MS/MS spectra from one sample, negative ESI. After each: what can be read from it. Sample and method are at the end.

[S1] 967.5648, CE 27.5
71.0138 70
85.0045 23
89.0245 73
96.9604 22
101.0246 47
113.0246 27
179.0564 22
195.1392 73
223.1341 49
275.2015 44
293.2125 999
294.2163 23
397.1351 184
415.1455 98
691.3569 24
By mass alone: 89.0245 C3H5O3-, 71.0138 C3H3O2-. No formula scored well. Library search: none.

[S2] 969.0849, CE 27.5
145.0298 117 C9H5O2-
171.0090 108
173.0243 113
191.0353 115 C10H7O4-
201.0196 134
217.0136 94
226.9993 148
229.0141 205
245.0090 164
247.0248 212 C12H7O6-
249.0403 103 C12H9O6-
257.0089 121
273.0044 291
275.0200 277 C13H7O7-
298.9833 289
300.9991 999
897.0436 152 C41H21O24- (loss of H8O4)
915.0563 118 C41H23O25- (loss of 3 H2O)
Ion C41H29O28-, likely [M-H]- of C41H30O28; structure open. Class: Tannins.
Structure candidates for C41H30O28 [M-H]-, most likely first: O=C(O)C=C(C(=O)OC1C2COC(=O)c3cc(O)c(O)c(O)c3-c3c(cc(O)c(O)c3O)C(=O)OC1C(O)C(OC(=O)c1cc(O)c(O)c(O)c1)O2)C1c2c(cc(O)c(O)c2O)C(=O)OC1C(=O)O (8%); O=C1CC2(O)OC(=O)C(OC1=O)C2c1c(C(=O)OC2C(OC(=O)c3cc(O)c(O)c(O)c3)OC3COC(=O)c4cc(O)c(O)c(O)c4-c4c(cc(O)c(O)c4O)C(=O)OC2C3O)cc(O)c(O)c1O (4%); other (88%)

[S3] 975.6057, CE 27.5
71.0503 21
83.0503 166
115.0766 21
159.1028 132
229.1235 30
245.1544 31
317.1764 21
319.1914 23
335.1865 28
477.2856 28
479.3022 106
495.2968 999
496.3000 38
By mass alone: 159.1028 C8H15O3-, 83.0503 C5H7O-. No formula scored well. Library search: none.

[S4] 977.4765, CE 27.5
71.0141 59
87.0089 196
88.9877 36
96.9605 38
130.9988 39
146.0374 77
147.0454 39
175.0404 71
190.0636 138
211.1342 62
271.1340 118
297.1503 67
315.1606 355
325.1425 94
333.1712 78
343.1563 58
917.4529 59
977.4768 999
By mass alone: 87.0089 C3H3O3-, 71.0141 C3H3O2-. No formula scored well. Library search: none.

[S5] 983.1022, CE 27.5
145.0297 111 C9H5O2-
171.0090 177
173.0244 156
199.0037 196
201.0194 205
217.0142 137
226.9987 343
229.0143 303
245.0090 197
247.0249 151 C12H7O6-
257.0096 135
273.0043 262
275.0198 202 C13H7O7-
298.9837 455
299.9915 125
300.9991 999
897.0430 270 C41H21O24- (loss of CH10O4)
915.0538 156 C41H23O25- (loss of CH8O3)
Ion C42H31O28-, likely [M-H]- of C42H32O28; structure open. Class: Tannins.
Structure candidates for C42H32O28 [M-H]-, most likely first: COC(=O)C1OC(=O)c2cc(O)c(O)c(O)c2C1C(=CC(=O)O)C(=O)OC1C2COC(=O)c3cc(O)c(O)c(O)c3-c3c(cc(O)c(O)c3O)C(=O)OC1C(O)C(OC(=O)c1cc(O)c(O)c(O)c1)O2 (in silico) (11%); other (89%)

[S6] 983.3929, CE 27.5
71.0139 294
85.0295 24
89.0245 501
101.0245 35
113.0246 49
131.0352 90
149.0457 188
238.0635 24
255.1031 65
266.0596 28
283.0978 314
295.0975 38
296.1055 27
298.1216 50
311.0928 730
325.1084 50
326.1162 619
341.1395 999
By mass alone: 149.0457 C5H9O5-, 131.0352 C5H7O4-, 89.0245 C3H5O3-, 71.0139 C3H3O2-. Often a marker: 89.0245 (lactate); isomers are possible. No formula scored well. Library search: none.

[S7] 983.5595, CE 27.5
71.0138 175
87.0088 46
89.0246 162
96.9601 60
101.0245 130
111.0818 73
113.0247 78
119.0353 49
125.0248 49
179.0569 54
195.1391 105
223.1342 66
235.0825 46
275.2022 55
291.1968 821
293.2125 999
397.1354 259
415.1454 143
By mass alone: 113.0247 C5H5O3-, 111.0818 C7H11O-, 101.0245 C4H5O3-, 89.0246 C3H5O3-, 71.0138 C3H3O2-. Often a marker: 89.0246 (lactate); isomers are possible. No formula scored well. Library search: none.

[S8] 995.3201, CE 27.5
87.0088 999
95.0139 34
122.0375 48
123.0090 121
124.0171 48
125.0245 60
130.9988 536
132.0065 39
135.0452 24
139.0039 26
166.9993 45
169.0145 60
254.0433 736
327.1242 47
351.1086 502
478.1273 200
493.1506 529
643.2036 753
By mass alone: 125.0245 C6H5O3-, 87.0088 C3H3O3-. No formula scored well. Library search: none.

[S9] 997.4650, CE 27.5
71.0139 293 C3H3O2-
73.0295 87 C3H5O2-
83.0141 33
85.0296 153 C4H5O2-
89.0245 154 C3H5O3-
95.0140 30
99.0088 31
101.0245 213 C4H5O3-
113.0246 157 C5H5O3-
119.0352 40 C4H7O4-
161.0457 109 C6H9O5-
269.1033 202 C13H17O6-
311.1139 314 C15H19O7-
321.1557 29
479.3019 28
623.3443 43 C33H51O11-
641.3547 999 C33H53O12-
642.3545 45
Best ion formula, uncertain: C49H73O21-.

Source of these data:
Study organism: Stachyurus yunnanensis
Instrument: Q Exactive
Data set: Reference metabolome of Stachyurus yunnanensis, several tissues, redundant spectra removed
